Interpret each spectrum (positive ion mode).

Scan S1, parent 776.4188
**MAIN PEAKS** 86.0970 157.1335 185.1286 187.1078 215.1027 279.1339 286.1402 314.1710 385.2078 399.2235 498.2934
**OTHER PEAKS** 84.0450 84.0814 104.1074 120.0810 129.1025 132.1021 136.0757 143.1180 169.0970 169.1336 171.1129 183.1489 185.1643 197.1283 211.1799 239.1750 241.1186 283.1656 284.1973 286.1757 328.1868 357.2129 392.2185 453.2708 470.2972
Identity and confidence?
Fragments with one fitting formula: 171.1129 C8H15N2O2+, 169.1336 C9H17N2O+, 169.0970 C8H13N2O2+, 157.1335 C8H17N2O+, 143.1180 C7H15N2O+, 136.0757 C8H10NO+, 132.1021 C6H14NO2+, 129.1025 C6H13N2O+, 120.0810 C8H10N+, 104.1074 C5H14NO+, 86.0970 C5H12N+, 84.0450 C4H6NO+. Formula: undetermined. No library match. RT 5.1 min.

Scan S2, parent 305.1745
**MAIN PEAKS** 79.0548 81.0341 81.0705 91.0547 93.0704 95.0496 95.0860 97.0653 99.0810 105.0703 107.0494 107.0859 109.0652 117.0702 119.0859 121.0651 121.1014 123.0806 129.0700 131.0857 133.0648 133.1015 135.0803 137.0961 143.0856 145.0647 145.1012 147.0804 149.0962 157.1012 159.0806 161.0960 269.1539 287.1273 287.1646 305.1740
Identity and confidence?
Neutral losses: H2O to 287.1646, 2 H2O to 269.1539. Fragments with one fitting formula: 161.0960 C11H13O+, 157.1012 C12H13+, 149.0962 C10H13O+, 145.0647 C10H9O+, 143.0856 C11H11+, 137.0961 C9H13O+, 135.0803 C9H11O+, 129.0700 C10H9+, 121.0651 C8H9O+, 119.0859 C9H11+, 117.0702 C9H9+, 109.0652 C7H9O+, 107.0859 C8H11+, 107.0494 C7H7O+, 105.0703 C8H9+, 99.0810 C6H11O+, 97.0653 C6H9O+, 95.0860 C7H11+, 95.0496 C6H7O+, 93.0704 C7H9+, 91.0547 C7H7+, 81.0705 C6H9+, 81.0341 C5H5O+, 79.0548 C6H7+. Formula: undetermined. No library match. RT 5.1 min.

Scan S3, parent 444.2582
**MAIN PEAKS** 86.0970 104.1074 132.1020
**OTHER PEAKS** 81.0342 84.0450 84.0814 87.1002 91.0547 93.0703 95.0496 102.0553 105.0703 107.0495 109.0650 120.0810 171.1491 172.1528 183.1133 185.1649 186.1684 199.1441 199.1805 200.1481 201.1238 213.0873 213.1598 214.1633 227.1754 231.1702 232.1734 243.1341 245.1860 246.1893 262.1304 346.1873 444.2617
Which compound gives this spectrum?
Fragments with one fitting formula: 171.1491 C9H19N2O+, 132.1020 C6H14NO2+, 120.0810 C8H10N+, 104.1074 C5H14NO+, 102.0553 C4H8NO2+, 86.0970 C5H12N+. Formula: undetermined. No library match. RT 5.1 min.

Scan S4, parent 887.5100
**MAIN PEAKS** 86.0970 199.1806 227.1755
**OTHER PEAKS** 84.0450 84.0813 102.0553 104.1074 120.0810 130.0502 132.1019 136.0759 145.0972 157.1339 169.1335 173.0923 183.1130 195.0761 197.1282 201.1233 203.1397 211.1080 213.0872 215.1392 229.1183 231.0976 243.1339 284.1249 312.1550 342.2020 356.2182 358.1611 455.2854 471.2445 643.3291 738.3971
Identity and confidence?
Fragments with one fitting formula: 173.0923 C7H13N2O3+, 136.0759 C8H10NO+, 120.0810 C8H10N+, 102.0553 C4H8NO2+, 86.0970 C5H12N+, 84.0450 C4H6NO+. Formula: undetermined. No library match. RT 5.1 min.

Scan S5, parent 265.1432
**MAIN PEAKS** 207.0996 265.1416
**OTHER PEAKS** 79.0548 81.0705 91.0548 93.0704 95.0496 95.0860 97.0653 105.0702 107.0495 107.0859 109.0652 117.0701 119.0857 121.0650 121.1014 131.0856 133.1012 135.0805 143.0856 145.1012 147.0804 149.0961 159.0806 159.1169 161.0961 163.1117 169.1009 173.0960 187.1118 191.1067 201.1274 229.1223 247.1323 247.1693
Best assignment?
Neutral losses: H2O to 247.1323, 2 H2O to 229.1223, CH2O2 + H2O to 201.1274, C6H10O4 to 119.0857. Fragments with one fitting formula: 173.0960 C12H13O+, 163.1117 C11H15O+, 159.1169 C12H15+, 149.0961 C10H13O+, 143.0856 C11H11+, 135.0805 C9H11O+, 121.0650 C8H9O+, 119.0857 C9H11+, 117.0701 C9H9+, 109.0652 C7H9O+, 107.0859 C8H11+, 107.0495 C7H7O+, 105.0702 C8H9+, 97.0653 C6H9O+, 95.0860 C7H11+, 95.0496 C6H7O+, 93.0704 C7H9+, 91.0548 C7H7+, 79.0548 C6H7+. Formula: undetermined. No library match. RT 5.2 min.

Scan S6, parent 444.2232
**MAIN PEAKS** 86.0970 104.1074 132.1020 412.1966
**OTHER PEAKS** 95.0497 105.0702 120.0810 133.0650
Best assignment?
Fragments with one fitting formula: 132.1020 C6H14NO2+, 104.1074 C5H14NO+, 86.0970 C5H12N+. Formula candidates: C21H34NO9+ 0.47. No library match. RT 5.2 min.

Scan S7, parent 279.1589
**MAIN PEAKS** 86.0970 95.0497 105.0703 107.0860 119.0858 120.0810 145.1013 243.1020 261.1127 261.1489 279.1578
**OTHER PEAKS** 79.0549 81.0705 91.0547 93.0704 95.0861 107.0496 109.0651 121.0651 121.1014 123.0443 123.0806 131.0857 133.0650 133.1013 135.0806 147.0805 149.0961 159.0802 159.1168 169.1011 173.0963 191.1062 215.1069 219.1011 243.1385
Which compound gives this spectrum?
Neutral losses: H2O to 261.1489, 2 H2O to 243.1385. Fragments with one fitting formula: 159.1168 C12H15+, 159.0802 C11H11O+, 149.0961 C10H13O+, 135.0806 C9H11O+, 123.0443 C7H7O2+, 121.0651 C8H9O+, 120.0810 C8H10N+, 119.0858 C9H11+, 109.0651 C7H9O+, 107.0860 C8H11+, 107.0496 C7H7O+, 105.0703 C8H9+, 95.0861 C7H11+, 95.0497 C6H7O+, 93.0704 C7H9+, 91.0547 C7H7+, 86.0970 C5H12N+, 81.0705 C6H9+. Formula: undetermined. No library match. RT 5.2 min.

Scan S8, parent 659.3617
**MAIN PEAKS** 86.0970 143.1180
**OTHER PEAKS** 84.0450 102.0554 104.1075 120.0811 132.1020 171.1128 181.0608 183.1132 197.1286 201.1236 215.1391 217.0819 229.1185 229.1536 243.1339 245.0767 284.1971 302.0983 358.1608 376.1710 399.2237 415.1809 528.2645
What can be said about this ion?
Fragments with one fitting formula: 171.1128 C8H15N2O2+, 143.1180 C7H15N2O+, 132.1020 C6H14NO2+, 104.1075 C5H14NO+, 86.0970 C5H12N+. Formula: undetermined. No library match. RT 5.2 min.

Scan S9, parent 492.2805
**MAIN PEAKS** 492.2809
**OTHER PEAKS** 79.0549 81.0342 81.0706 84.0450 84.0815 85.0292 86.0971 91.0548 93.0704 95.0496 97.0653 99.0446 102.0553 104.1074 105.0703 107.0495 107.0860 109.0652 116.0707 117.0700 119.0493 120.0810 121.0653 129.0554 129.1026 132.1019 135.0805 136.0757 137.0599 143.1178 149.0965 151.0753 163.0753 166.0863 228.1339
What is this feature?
Fragments with one fitting formula: 149.0965 C10H13O+, 143.1178 C7H15N2O+, 137.0599 C8H9O2+, 136.0757 C8H10NO+, 135.0805 C9H11O+, 132.1019 C6H14NO2+, 129.1026 C6H13N2O+, 121.0653 C8H9O+, 120.0810 C8H10N+, 117.0700 C9H9+, 116.0707 C5H10NO2+, 109.0652 C7H9O+, 107.0860 C8H11+, 107.0495 C7H7O+, 105.0703 C8H9+, 104.1074 C5H14NO+, 102.0553 C4H8NO2+, 99.0446 C5H7O2+, 97.0653 C6H9O+, 95.0496 C6H7O+, 93.0704 C7H9+, 91.0548 C7H7+, 86.0971 C5H12N+. Formula: undetermined. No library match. RT 5.2 min.

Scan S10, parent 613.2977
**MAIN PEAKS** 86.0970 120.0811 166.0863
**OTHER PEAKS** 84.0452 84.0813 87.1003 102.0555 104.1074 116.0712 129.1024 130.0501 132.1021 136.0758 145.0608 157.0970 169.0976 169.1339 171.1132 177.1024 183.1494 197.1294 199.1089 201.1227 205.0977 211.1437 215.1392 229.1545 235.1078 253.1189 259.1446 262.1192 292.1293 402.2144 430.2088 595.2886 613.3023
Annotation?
Fragments with one fitting formula: 145.0608 C5H9N2O3+, 136.0758 C8H10NO+, 132.1021 C6H14NO2+, 129.1024 C6H13N2O+, 120.0811 C8H10N+, 104.1074 C5H14NO+, 86.0970 C5H12N+, 84.0813 C5H10N+. Formula candidates: C30H41N6O8+ 0.27; C29H45N2O12+ 0.26. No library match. RT 5.2 min.

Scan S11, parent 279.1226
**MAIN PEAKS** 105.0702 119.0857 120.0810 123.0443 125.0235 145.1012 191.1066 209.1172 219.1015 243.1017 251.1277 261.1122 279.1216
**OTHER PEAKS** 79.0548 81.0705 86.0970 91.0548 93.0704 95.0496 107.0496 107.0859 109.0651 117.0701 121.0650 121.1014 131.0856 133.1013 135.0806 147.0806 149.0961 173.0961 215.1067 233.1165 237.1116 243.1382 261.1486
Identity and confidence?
Neutral losses: H2O to 261.1122, CO to 251.1277, 2 H2O to 243.1017, C2H4O2 to 219.1015. Fragments with one fitting formula: 149.0961 C10H13O+, 135.0806 C9H11O+, 125.0235 C6H5O3+, 123.0443 C7H7O2+, 121.0650 C8H9O+, 120.0810 C8H10N+, 119.0857 C9H11+, 117.0701 C9H9+, 109.0651 C7H9O+, 107.0859 C8H11+, 107.0496 C7H7O+, 105.0702 C8H9+, 95.0496 C6H7O+, 93.0704 C7H9+, 91.0548 C7H7+, 86.0970 C5H12N+, 79.0548 C6H7+. Formula: undetermined. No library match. RT 5.2 min.

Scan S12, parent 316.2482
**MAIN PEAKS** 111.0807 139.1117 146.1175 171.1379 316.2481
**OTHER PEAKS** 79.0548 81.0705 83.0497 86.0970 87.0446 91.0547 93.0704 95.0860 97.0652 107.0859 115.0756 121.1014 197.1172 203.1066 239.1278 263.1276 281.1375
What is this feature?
Best ion formula, uncertain: C17H34NO4+. Estimated probability 0.86. RT 5.3 min.
Fragment ions: 316.2481 = precursor; 171.1379 = C10H19O2+ loss of C7H15NO2; 146.1175 = C7H16NO2+ loss of C10H18O2; 139.1117 = C9H15O+ loss of C8H19NO3; 115.0756 = C6H11O2+; 111.0807 = C7H11O+; 97.0652 = C6H9O+; 95.0860 = C7H11+; 93.0704 = C7H9+; 87.0446 = C4H7O2+; 83.0497 = C5H7O+; 81.0705 = C6H9+; 79.0548 = C6H7+

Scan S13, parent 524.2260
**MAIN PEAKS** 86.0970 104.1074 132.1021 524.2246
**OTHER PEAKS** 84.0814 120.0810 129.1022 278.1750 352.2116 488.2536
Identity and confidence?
Fragments with one fitting formula: 132.1021 C6H14NO2+, 120.0810 C8H10N+, 104.1074 C5H14NO+, 86.0970 C5H12N+. Formula candidates: C29H34NO8+ 0.42; C21H38N3O10S+ 0.11. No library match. RT 5.3 min.

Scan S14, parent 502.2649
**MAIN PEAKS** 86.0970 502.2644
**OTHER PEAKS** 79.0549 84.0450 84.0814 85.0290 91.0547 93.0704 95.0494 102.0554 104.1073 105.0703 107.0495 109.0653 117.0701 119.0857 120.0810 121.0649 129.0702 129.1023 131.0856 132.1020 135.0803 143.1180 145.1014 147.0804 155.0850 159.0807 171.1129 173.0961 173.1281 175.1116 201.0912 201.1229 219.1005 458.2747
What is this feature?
Fragments with one fitting formula: 171.1129 C8H15N2O2+, 143.1180 C7H15N2O+, 135.0803 C9H11O+, 132.1020 C6H14NO2+, 129.1023 C6H13N2O+, 129.0702 C10H9+, 121.0649 C8H9O+, 120.0810 C8H10N+, 119.0857 C9H11+, 117.0701 C9H9+, 109.0653 C7H9O+, 107.0495 C7H7O+, 105.0703 C8H9+, 104.1073 C5H14NO+, 102.0554 C4H8NO2+, 95.0494 C6H7O+, 93.0704 C7H9+, 91.0547 C7H7+, 86.0970 C5H12N+, 85.0290 C4H5O2+, 84.0814 C5H10N+, 84.0450 C4H6NO+, 79.0549 C6H7+. Formula: undetermined. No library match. RT 5.4 min.

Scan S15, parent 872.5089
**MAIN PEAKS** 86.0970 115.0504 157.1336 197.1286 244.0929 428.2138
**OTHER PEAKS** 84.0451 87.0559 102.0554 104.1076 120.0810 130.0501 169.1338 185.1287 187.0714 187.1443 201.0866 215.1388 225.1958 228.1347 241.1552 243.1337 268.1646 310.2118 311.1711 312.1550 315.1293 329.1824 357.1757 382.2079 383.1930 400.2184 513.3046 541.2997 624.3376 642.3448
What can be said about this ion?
Fragments with one fitting formula: 169.1338 C9H17N2O+, 157.1336 C8H17N2O+, 130.0501 C5H8NO3+, 120.0810 C8H10N+, 115.0504 C4H7N2O2+, 104.1076 C5H14NO+, 102.0554 C4H8NO2+, 86.0970 C5H12N+. Formula: undetermined. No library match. RT 5.4 min.

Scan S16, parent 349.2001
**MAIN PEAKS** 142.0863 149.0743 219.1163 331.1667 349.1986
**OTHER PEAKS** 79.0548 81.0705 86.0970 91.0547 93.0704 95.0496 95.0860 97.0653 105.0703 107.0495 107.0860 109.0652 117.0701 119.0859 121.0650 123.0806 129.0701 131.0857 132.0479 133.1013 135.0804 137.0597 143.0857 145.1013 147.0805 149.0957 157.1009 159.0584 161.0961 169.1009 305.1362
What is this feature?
Fragments with one fitting formula: 169.1009 C13H13+, 157.1009 C12H13+, 143.0857 C11H11+, 142.0863 C7H12NO2+, 135.0804 C9H11O+, 129.0701 C10H9+, 121.0650 C8H9O+, 119.0859 C9H11+, 117.0701 C9H9+, 109.0652 C7H9O+, 107.0860 C8H11+, 107.0495 C7H7O+, 105.0703 C8H9+, 97.0653 C6H9O+, 95.0860 C7H11+, 95.0496 C6H7O+, 93.0704 C7H9+, 91.0547 C7H7+, 86.0970 C5H12N+, 81.0705 C6H9+, 79.0548 C6H7+. Formula: undetermined. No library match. RT 5.4 min.

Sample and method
Source given for the study: environmental samples
MS platform: Q Exactive
Setting: sea foam
Material: seawater dissolved organic matter
Method: positive mode
Extract: PPL solid-phase extraction
Data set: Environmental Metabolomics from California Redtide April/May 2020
